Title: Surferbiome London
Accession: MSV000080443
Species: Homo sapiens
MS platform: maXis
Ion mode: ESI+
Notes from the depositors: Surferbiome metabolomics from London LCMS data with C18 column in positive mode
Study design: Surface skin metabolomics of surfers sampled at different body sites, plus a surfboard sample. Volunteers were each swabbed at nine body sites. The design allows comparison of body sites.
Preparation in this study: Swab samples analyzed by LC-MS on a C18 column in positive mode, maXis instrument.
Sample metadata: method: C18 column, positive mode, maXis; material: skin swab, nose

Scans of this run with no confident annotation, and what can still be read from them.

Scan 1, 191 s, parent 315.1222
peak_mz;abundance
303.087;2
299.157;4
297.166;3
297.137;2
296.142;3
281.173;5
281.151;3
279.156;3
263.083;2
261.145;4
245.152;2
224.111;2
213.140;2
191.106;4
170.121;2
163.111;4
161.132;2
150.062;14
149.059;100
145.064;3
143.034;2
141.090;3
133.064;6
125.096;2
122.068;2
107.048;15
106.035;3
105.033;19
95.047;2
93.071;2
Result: [M+H]+ of C18H18O5, probably Diethylene glycol dibenzoate, O=C(OCCOCCOC(=O)c1ccccc1)c1ccccc1.
Structure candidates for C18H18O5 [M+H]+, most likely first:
  Diethylene glycol dibenzoate, O=C(OCCOCCOC(=O)c1ccccc1)c1ccccc1: 86%
  something else: 14%

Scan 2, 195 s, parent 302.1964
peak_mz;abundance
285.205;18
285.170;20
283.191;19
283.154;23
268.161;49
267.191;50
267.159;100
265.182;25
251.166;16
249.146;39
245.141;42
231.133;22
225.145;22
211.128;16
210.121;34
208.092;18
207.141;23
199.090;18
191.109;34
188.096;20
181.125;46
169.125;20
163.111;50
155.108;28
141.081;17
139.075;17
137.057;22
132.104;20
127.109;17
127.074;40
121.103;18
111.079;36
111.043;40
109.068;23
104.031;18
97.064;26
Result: Composition C15H28NO5+; not identified further. Much of the strong signal is not assigned to this ion.

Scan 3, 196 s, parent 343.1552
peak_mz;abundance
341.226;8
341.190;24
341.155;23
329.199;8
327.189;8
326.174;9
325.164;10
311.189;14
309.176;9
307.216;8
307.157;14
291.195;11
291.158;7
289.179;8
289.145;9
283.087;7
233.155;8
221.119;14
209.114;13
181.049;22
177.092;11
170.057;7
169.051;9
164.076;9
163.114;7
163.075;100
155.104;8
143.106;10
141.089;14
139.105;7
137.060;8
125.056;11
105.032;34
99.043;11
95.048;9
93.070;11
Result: Tentatively Di(propylene glycol) dibenzoate, CC(COCC(C)OC(=O)c1ccccc1)OC(=O)c1ccccc1 (C20H22O5, [M+H]+).
Structure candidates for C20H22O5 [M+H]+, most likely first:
  Di(propylene glycol) dibenzoate, CC(COCC(C)OC(=O)c1ccccc1)OC(=O)c1ccccc1: 54%
  2-(2-benzoyloxypropoxy)propyl benzoate, CC(COC(=O)c1ccccc1)OCC(C)OC(=O)c1ccccc1: 12%
  something else: 34%

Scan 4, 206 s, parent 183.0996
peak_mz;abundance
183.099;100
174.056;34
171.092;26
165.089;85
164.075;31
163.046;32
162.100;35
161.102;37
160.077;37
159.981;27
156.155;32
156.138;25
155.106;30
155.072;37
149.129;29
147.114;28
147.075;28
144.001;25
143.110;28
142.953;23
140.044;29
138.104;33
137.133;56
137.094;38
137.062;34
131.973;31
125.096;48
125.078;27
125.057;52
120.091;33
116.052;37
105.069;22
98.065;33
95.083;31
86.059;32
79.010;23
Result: Best ion formula, uncertain: C8H16NaO3+. Much of the strong signal is not assigned to this ion.

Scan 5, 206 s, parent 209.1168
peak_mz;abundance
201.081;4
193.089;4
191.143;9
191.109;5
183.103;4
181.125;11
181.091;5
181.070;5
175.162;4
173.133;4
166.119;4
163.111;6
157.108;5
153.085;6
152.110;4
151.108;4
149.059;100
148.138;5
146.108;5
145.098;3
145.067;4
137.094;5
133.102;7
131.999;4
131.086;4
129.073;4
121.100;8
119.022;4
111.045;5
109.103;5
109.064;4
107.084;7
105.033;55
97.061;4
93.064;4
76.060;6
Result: Best ion formula, uncertain: C12H17O3+. This scan alone may not settle the call.
Structure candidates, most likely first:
  Oudenone, CCCC1CCC(=C2C(=O)CCC2=O)O1 as [M+H]+: 13%
  Phialocetone E, CC(O)CC=CCCC1OC(=O)C=CC1O as [M+H-H2O]+: 3%
  Narchinol B, CC1CC(O)C=C2C(=O)C=CC(O)C21C as [M+H]+: 3%
  something else: 81%

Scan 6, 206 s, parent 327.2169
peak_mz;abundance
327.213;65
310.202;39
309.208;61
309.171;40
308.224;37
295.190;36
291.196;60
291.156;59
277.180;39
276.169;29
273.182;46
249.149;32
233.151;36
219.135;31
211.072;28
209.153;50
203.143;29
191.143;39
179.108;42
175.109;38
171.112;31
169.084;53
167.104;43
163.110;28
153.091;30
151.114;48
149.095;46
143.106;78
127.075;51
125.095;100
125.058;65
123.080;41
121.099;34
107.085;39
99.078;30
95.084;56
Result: Best ion formula, uncertain: C18H31O5+.

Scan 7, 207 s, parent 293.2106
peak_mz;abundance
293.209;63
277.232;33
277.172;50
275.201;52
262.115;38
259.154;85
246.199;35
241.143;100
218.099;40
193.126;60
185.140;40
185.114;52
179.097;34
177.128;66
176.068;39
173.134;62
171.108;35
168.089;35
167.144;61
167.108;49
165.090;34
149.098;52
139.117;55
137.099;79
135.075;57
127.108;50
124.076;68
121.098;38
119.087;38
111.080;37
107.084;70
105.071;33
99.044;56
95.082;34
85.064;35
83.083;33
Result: Best ion formula, uncertain: C18H29O3+. Much of the strong signal is not assigned to this ion.

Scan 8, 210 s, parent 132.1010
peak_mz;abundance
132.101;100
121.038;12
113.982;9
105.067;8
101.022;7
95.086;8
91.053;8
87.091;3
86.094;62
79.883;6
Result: Losses from the precursor: CH2O2 to 86.094.
